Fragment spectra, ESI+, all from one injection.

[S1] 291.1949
71.0494 : 0.155 C4H7O+
93.0699 : 0.117 C7H9+
95.0492 : 0.111 C6H7O+
95.0854 : 0.116 C7H11+
99.0440 : 0.646 C5H7O2+
105.0699 : 0.189 C8H9+
107.0856 : 0.133 C8H11+
109.0648 : 0.164 C7H9O+
109.1012 : 0.276 C8H13+
119.0855 : 0.232 C9H11+
121.1011 : 0.124 C9H13+
123.0803 : 0.144 C8H11O+
133.1011 : 0.312 C10H13+
135.0804 : 0.465 C9H11O+
137.0961 : 0.424 C9H13O+
141.0909 : 0.127 C8H13O2+
145.1011 : 0.284 C11H13+
147.1168 : 1.000 C11H15+
148.1202 : 0.129
153.0911 : 0.112 C9H13O2+
163.1117 : 0.182 C11H15O+
173.1323 : 0.173 C13H17+
197.1327 : 0.146 C15H17+ loss of C3H10O3
215.1432 : 0.333 C15H19O+ loss of C3H8O2
246.1850 : 0.674
255.1764 : 0.136
273.1846 : 0.420 C18H25O2+ loss of H2O
291.1955 : 0.192 C18H27O3+ precursor
Call: C18H27O3+; most likely C18H26O3 as [M+H]+. No structure assigned. tR 2.6 min.

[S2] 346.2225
59.0496 : 0.139 C3H7O+
60.0449 : 1.000
71.0494 : 0.101 C4H7O+
81.0701 : 0.135 C6H9+
93.0699 : 0.175 C7H9+
95.0855 : 0.133 C7H11+
99.0441 : 0.138 C5H7O2+
99.0805 : 0.166 C6H11O+
107.0855 : 0.175 C8H11+
109.1012 : 0.131 C8H13+
121.1011 : 0.099 C9H13+
123.0805 : 0.150 C8H11O+
125.0961 : 0.295 C8H13O+
127.0753 : 0.093 C7H11O2+
127.1117 : 0.099 C8H15O+
133.1011 : 0.091 C10H13+
141.0909 : 0.141 C8H13O2+
143.1067 : 0.112 C8H15O2+
153.0911 : 0.093 C9H13O2+
155.1066 : 0.157 C9H15O2+
160.1330 : 0.113 C8H18NO2+
173.1173 : 0.104 C9H17O3+
225.1122 : 0.175
275.2004 : 0.140
293.1745 : 0.126 C17H25O4+ loss of 2 H2O + NH3
293.2107 : 0.143
311.1848 : 0.215 C17H27O5+ loss of H2O + NH3
311.2211 : 0.126
Call: Ion formula probably C17H32NO6+. This scan alone may not settle the call. tR 2.6 min.

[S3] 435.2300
59.0496 : 0.052 C3H7O+
81.0701 : 0.067 C6H9+
83.0857 : 0.059 C6H11+
85.0649 : 0.046 C5H9O+
93.0698 : 0.066 C7H9+
95.0855 : 0.068 C7H11+
97.0648 : 0.073 C6H9O+
97.1012 : 0.048 C7H13+
99.0441 : 0.051 C5H7O2+
107.0855 : 0.081 C8H11+
109.1011 : 0.059 C8H13+
111.0805 : 0.058 C7H11O+
121.0650 : 0.048 C8H9O+
121.1011 : 0.045 C9H13+
123.0805 : 0.056 C8H11O+
125.0961 : 0.114 C8H13O+
133.1012 : 0.047 C10H13+
137.0959 : 0.049 C9H13O+
139.0753 : 0.068 C8H11O2+
157.0860 : 0.044 C8H13O3+
165.0909 : 0.046 C10H13O2+
167.0702 : 0.058 C9H11O3+
213.1114 : 0.051
231.1218 : 0.050
245.1385 : 0.066
319.1507 : 0.047
401.2157 : 0.049
435.2283 : 1.000 C26H36KO3+ precursor
Call: Ion formula probably C26H36KO3+. Another ion of the same compound would help confirm this. tR 2.7 min.

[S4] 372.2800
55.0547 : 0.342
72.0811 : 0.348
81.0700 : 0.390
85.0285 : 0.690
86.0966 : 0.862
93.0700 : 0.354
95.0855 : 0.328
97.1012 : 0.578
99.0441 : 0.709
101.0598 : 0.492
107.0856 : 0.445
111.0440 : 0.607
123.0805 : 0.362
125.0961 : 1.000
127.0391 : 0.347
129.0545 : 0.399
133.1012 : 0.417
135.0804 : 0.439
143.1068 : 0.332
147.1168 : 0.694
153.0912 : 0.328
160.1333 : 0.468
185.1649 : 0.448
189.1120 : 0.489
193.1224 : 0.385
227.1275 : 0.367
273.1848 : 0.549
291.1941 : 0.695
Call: By mass alone: 147.1168 C11H15+, 133.1012 C10H13+, 107.0856 C8H11+, 97.1012 C7H13+, 95.0855 C7H11+, 93.0700 C7H9+, 86.0966 C5H12N+, 85.0285 C4H5O2+, 81.0700 C6H9+, 72.0811 C4H10N+, 55.0547 C4H7+. Often a marker: 86.0966 (leucine or isoleucine immonium); isomers are possible. Formula: undetermined. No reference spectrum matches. tR 2.7 min.

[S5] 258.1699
55.0547 : 0.054 C4H7+
67.0546 : 0.089 C5H7+
69.0338 : 0.042 C4H5O+
69.0702 : 0.056 C5H9+
71.0495 : 0.051 C4H7O+
81.0701 : 0.121 C6H9+
85.0286 : 0.063 C4H5O2+
86.0602 : 0.474 C4H8NO+
87.0441 : 0.075 C4H7O2+
93.0700 : 0.109 C7H9+
95.0856 : 0.396 C7H11+
97.0650 : 0.050 C6H9O+
99.0441 : 0.050 C5H7O2+
104.0706 : 0.378 C4H10NO2+
107.0857 : 0.045 C8H11+
109.1013 : 0.172 C8H13+
113.0597 : 0.053 C6H9O2+
119.0856 : 0.184 C9H11+
121.1012 : 0.052 C9H13+
137.0961 : 0.234 C9H13O+
147.1170 : 0.068 C11H15+
155.1067 : 1.000 C9H15O2+
156.1101 : 0.109
165.1276 : 0.044 C11H17O+ loss of C2H7NO3
212.2010 : 0.517
213.2047 : 0.073
240.1595 : 0.085 C13H22NO3+ loss of H2O
258.1702 : 0.112 C13H24NO4+ precursor
Call: C13H24NO4+; most likely C13H23NO4 as [M+H]+. No structure assigned. tR 2.6 min.

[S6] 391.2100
57.0704 : 0.046 C4H9+
59.0496 : 0.150 C3H7O+
71.0494 : 0.044 C4H7O+
71.0859 : 0.071 C5H11+
81.0700 : 0.056 C6H9+
83.0857 : 0.057 C6H11+
85.0651 : 0.044 C5H9O+
93.0699 : 0.044 C7H9+
95.0493 : 0.053 C6H7O+
95.0855 : 0.046 C7H11+
97.0648 : 0.055 C6H9O+
99.0441 : 0.092 C5H7O2+
107.0855 : 0.061 C8H11+
109.0648 : 0.061 C7H9O+
111.0806 : 0.049 C7H11O+
123.0804 : 0.054 C8H11O+
125.0962 : 0.092 C8H13O+
141.0910 : 0.045 C8H13O2+
143.0703 : 0.060 C7H11O3+
143.1067 : 0.045 C8H15O2+
149.0235 : 0.395 C8H5O3+
153.0910 : 0.045 C9H13O2+
155.1066 : 0.048 C9H15O2+
167.0342 : 0.051 C8H7O4+
213.1118 : 0.090 C11H17O4+
328.1541 : 0.058
373.1975 : 0.111
391.2113 : 1.000 C22H31O6+ precursor
Call: C22H31O6+; most likely C22H30O6 as [M+H]+. No structure assigned. This scan alone may not settle the call. tR 2.6 min.

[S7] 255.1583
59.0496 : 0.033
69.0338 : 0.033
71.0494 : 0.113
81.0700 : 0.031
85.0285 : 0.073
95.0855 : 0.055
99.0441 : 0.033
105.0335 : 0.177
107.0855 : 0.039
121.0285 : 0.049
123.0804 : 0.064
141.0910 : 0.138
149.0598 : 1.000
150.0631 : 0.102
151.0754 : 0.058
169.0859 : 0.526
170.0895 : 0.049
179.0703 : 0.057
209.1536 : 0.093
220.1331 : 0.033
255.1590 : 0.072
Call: C14H23O4+; most likely C14H22O4 as [M+H]+. No structure assigned. Some main peaks are unassigned, so the spectrum may be mixed. tR 2.6 min.

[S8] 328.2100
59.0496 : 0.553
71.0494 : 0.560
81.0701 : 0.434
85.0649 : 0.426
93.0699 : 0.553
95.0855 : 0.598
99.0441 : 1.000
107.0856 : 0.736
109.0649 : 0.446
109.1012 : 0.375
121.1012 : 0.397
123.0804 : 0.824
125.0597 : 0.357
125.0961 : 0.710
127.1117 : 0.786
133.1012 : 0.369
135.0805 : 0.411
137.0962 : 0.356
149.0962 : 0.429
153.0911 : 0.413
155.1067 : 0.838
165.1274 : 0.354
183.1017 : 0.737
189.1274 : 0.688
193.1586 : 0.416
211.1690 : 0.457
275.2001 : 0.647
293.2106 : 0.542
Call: By mass alone: 133.1012 C10H13+, 121.1012 C9H13+, 109.1012 C8H13+, 107.0856 C8H11+, 95.0855 C7H11+, 93.0699 C7H9+, 81.0701 C6H9+, 71.0494 C4H7O+, 59.0496 C3H7O+. Ranked ion formulas (unconfirmed): C17H30NO5+ (85% of fragment height). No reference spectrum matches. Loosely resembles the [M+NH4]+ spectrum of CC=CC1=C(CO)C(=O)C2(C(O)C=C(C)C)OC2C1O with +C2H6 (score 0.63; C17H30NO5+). tR 2.5 min.

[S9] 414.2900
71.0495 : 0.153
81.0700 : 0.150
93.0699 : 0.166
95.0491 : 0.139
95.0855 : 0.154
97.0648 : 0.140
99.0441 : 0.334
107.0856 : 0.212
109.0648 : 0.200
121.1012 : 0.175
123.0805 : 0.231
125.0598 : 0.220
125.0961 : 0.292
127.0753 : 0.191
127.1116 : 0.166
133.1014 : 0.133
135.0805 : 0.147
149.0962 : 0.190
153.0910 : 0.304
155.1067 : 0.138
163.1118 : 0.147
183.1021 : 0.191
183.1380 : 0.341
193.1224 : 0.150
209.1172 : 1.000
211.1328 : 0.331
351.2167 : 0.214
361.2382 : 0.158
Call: By mass alone: 133.1014 C10H13+, 121.1012 C9H13+, 107.0856 C8H11+, 95.0855 C7H11+, 93.0699 C7H9+, 81.0700 C6H9+, 71.0495 C4H7O+. Formula: undetermined. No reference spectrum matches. tR 2.7 min.

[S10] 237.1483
71.0494 : 0.190 C4H7O+
81.0701 : 0.157 C6H9+
93.0700 : 0.185 C7H9+
95.0491 : 0.124 C6H7O+
95.0855 : 0.176 C7H11+
99.0442 : 0.113 C5H7O2+
99.0805 : 0.289 C6H11O+
107.0855 : 0.159 C8H11+
109.0648 : 0.237 C7H9O+
109.1012 : 0.112 C8H13+
119.0854 : 0.120 C9H11+
121.0647 : 0.108 C8H9O+
121.1011 : 0.164 C9H13+
123.0803 : 0.236 C8H11O+
127.1116 : 0.165 C8H15O+
131.0854 : 0.130 C10H11+
139.0753 : 0.886 C8H11O2+ loss of C6H10O
149.0964 : 0.240 C10H13O+ loss of C4H8O2
150.0912 : 0.746
151.0755 : 0.561 C9H11O2+ loss of C5H10O
168.1019 : 0.297
173.1326 : 0.121 C13H17+ loss of CH2O2 + H2O
191.1428 : 0.103 C13H19O+ loss of CH2O2
192.1378 : 0.106
201.1276 : 0.098 C14H17O+ loss of 2 H2O
219.1380 : 0.476 C14H19O2+ loss of H2O
220.1346 : 0.112
237.1478 : 1.000 C14H21O3+ precursor
Call: C14H21O3+; most likely C14H20O3 as [M+H]+. No structure assigned. tR 2.6 min.

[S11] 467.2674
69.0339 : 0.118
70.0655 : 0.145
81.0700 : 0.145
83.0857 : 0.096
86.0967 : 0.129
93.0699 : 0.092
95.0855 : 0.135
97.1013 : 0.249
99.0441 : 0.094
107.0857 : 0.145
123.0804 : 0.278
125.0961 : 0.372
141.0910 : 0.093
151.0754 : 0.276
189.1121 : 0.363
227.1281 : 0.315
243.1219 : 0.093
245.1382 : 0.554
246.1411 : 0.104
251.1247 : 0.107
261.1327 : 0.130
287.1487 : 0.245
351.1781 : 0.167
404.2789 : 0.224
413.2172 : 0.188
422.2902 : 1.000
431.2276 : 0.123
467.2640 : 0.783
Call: By mass alone: 107.0857 C8H11+, 97.1013 C7H13+, 95.0855 C7H11+, 93.0699 C7H9+, 86.0967 C5H12N+, 83.0857 C6H11+, 81.0700 C6H9+, 70.0655 C4H8N+, 69.0339 C4H5O+. Formula: undetermined. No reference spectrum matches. tR 2.7 min.

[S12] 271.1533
57.0340 : 0.124 C3H5O+
67.0546 : 0.193 C5H7+
69.0702 : 0.091 C5H9+
81.0701 : 0.236 C6H9+
83.0493 : 0.087 C5H7O+
91.0543 : 0.226 C7H7+
93.0699 : 0.165 C7H9+
95.0855 : 0.066 C7H11+
99.0804 : 0.094 C6H11O+
105.0699 : 0.181 C8H9+
107.0855 : 0.307 C8H11+
109.0648 : 0.115 C7H9O+
109.1012 : 0.543 C8H13+
123.1168 : 0.124 C9H15+
127.0753 : 0.093 C7H11O2+
133.1012 : 1.000 C10H13+
134.1044 : 0.123
139.0753 : 0.179 C8H11O2+
149.0597 : 0.077 C9H9O2+
149.0961 : 0.075 C10H13O+
151.0756 : 0.086 C9H11O2+
151.1118 : 0.634 C10H15O+
152.1154 : 0.086
169.1223 : 0.123 C10H17O2+
219.1381 : 0.134
237.1485 : 0.792
253.1432 : 0.185 C14H21O4+ loss of H2O
271.1534 : 0.463 C14H23O5+ precursor
Call: Ion formula probably C14H23O5+. This scan alone may not settle the call. tR 2.6 min.

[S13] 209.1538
71.0495 : 0.190 C4H7O+
81.0701 : 0.146 C6H9+
83.0492 : 0.129 C5H7O+
84.9598 : 0.554
93.0699 : 0.237 C7H9+
95.0491 : 0.134 C6H7O+
99.0441 : 0.348 C5H7O2+
99.0804 : 0.214 C6H11O+
105.0699 : 0.210 C8H9+
107.0855 : 0.187 C8H11+
109.0648 : 0.618 C7H9O+
109.1012 : 0.235 C8H13+
119.0855 : 0.174 C9H11+ loss of C4H10O2
121.0648 : 0.135 C8H9O+ loss of C5H12O
121.1011 : 0.148 C9H13+ loss of C4H8O2
125.9862 : 0.143
133.1012 : 0.241 C10H13+ loss of C3H8O2
135.1167 : 0.125 C10H15+ loss of C3H6O2
143.9968 : 0.244
145.1012 : 0.667 C11H13+ loss of C2H8O2
147.1168 : 0.185 C11H15+ loss of C2H6O2
149.0598 : 0.194
151.1118 : 0.163 C10H15O+ loss of C3H6O
153.0911 : 0.205 C9H13O2+ loss of C4H8
163.1118 : 0.657 C11H15O+ loss of C2H6O
191.1066 : 1.000
192.1102 : 0.160
209.1535 : 0.137 C13H21O2+ precursor
Call: C13H21O2+; most likely C13H20O2 as [M+H]+. No structure assigned. tR 2.5 min.

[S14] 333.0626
71.0495 : 0.020 C4H7O+
81.0701 : 0.026 C6H9+
93.0698 : 0.021 C7H9+
95.0491 : 0.021 C6H7O+
95.0856 : 0.026 C7H11+
97.0648 : 0.023 C6H9O+
99.0440 : 0.032 C5H7O2+
105.0336 : 0.024 C7H5O+
107.0855 : 0.039 C8H11+
109.0649 : 0.037 C7H9O+
111.0440 : 0.020 C6H7O2+
111.0804 : 0.025 C7H11O+
121.1012 : 0.022 C9H13+
123.0804 : 0.033 C8H11O+
125.0962 : 0.071 C8H13O+
127.0755 : 0.025 C7H11O2+
137.0963 : 0.020 C9H13O+
139.0754 : 0.023 C8H11O2+
143.1068 : 0.024
149.0598 : 0.282 C9H9O2+
150.0633 : 0.042
155.1066 : 0.024
183.1017 : 0.052 C11H14NNa+•
269.1743 : 0.044
279.1950 : 0.041
297.2053 : 0.022
299.1481 : 0.023
333.0625 : 1.000 C12H14N4NaO4S+ precursor
Call: Tentatively Sulfadimethoxine, COc1cc(NS(=O)(=O)c2ccc(N)cc2)nc(OC)n1 or a related isomer (C12H14N4O4S, [M+Na]+). Another ion of the same compound would help confirm this. tR 2.6 min.

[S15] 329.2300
71.0494 : 0.160 C4H7O+
81.0701 : 0.222 C6H9+
93.0699 : 0.220 C7H9+
95.0856 : 0.363 C7H11+
97.0648 : 0.236 C6H9O+
99.0440 : 0.204 C5H7O2+
99.0805 : 0.168 C6H11O+
107.0856 : 0.270 C8H11+
109.0650 : 0.146 C7H9O+
109.1012 : 0.188 C8H13+
121.1012 : 0.216 C9H13+
123.0805 : 0.522 C8H11O+
125.0598 : 0.242 C7H9O2+
125.0961 : 0.267 C8H13O+
127.1118 : 0.253 C8H15O+
139.0754 : 0.153 C8H11O2+
141.0910 : 0.392 C8H13O2+
149.0963 : 0.161 C10H13O+
151.0756 : 0.177 C9H11O2+
151.1115 : 0.156 C10H15O+
155.1066 : 0.247 C9H15O2+
163.1116 : 0.152 C11H15O+
169.0862 : 0.287 C9H13O3+
209.1173 : 1.000
267.1591 : 0.152 C15H23O4+ loss of C3H10O
277.1797 : 0.196 C17H25O3+ loss of CH8O2
293.1745 : 0.163
295.1893 : 0.562 C17H27O4+ loss of CH6O
Call: C18H33O5+; most likely C18H32O5 as [M+H]+. No structure assigned. tR 2.7 min.

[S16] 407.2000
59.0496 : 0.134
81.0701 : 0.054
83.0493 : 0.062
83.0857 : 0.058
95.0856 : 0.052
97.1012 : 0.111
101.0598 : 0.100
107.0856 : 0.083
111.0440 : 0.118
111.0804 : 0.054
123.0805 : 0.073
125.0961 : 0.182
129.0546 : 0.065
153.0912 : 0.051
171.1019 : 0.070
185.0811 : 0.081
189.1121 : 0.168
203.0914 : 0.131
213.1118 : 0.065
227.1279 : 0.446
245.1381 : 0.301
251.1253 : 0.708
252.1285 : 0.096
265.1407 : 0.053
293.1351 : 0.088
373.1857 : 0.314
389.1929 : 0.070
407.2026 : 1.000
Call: By mass alone: 107.0856 C8H11+, 97.1012 C7H13+, 95.0856 C7H11+, 83.0857 C6H11+, 81.0701 C6H9+, 59.0496 C3H7O+. Formula: undetermined. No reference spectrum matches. tR 2.7 min.

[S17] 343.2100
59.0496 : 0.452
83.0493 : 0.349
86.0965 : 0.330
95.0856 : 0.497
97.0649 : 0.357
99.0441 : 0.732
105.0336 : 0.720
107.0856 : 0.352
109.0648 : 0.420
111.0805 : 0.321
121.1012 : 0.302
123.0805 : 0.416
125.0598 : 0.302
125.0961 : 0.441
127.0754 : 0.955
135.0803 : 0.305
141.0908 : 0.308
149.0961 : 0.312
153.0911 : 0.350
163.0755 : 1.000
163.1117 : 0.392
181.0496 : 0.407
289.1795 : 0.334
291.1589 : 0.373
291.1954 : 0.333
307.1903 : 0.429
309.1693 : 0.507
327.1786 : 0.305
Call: Losses from the precursor: 2 H2O to 307.1903, 3 H2O to 289.1795. By mass alone: 121.1012 C9H13+, 107.0856 C8H11+, 95.0856 C7H11+, 86.0965 C5H12N+, 59.0496 C3H7O+. Often a marker: 86.0965 (leucine or isoleucine immonium); isomers are possible. Formula: undetermined. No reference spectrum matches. tR 2.5 min.

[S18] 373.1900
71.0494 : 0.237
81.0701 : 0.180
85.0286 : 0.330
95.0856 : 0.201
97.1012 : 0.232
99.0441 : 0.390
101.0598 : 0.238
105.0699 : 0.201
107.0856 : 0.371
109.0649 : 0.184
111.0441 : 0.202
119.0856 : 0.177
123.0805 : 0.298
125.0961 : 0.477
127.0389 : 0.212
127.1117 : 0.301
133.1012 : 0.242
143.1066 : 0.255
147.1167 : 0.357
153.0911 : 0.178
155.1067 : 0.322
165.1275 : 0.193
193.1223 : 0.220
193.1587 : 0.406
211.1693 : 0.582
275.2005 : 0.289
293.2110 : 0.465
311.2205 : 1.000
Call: By mass alone: 147.1167 C11H15+, 133.1012 C10H13+, 119.0856 C9H11+, 107.0856 C8H11+, 105.0699 C8H9+, 97.1012 C7H13+, 95.0856 C7H11+, 85.0286 C4H5O2+, 81.0701 C6H9+. Formula: undetermined. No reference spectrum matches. tR 2.7 min.

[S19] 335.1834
55.0548 : 0.026 C4H7+
59.0496 : 0.052 C3H7O+
71.0494 : 0.024 C4H7O+
81.0701 : 0.040 C6H9+
83.0492 : 0.034 C5H7O+
85.0649 : 0.032 C5H9O+
93.0699 : 0.033 C7H9+
95.0493 : 0.026 C6H7O+
95.0856 : 0.042 C7H11+
97.0650 : 0.029 C6H9O+
99.0441 : 0.061 C5H7O2+
99.0805 : 0.028 C6H11O+
107.0855 : 0.056 C8H11+
109.0647 : 0.041 C7H9O+
111.0805 : 0.034 C7H11O+
123.0805 : 0.049 C8H11O+
125.0960 : 0.121 C8H13O+
127.0753 : 0.026 C7H11O2+
133.1011 : 0.024 C10H13+
137.0965 : 0.026 C9H13O+
141.0908 : 0.030 C8H13O2+
143.1066 : 0.063 C8H15O2+
149.0957 : 0.027 C10H13O+
151.1115 : 0.025 C10H15O+
153.0912 : 0.029 C9H13O2+
176.0698 : 0.033
317.1722 : 0.026 C17H26NaO4+ loss of H2O
335.1822 : 1.000 C17H28NaO5+ precursor
Call: C17H28NaO5+; most likely C17H28O5 as [M+Na]+. No structure assigned. This scan alone may not settle the call. tR 2.6 min.

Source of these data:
Species: Homo sapiens
Acquired on: Q Exactive
Sample: extract: ethanol-water (9:1); material: oral cavity swab; method: C18 reverse phase, positive ESI, Q Exactive; time: day 6
Repository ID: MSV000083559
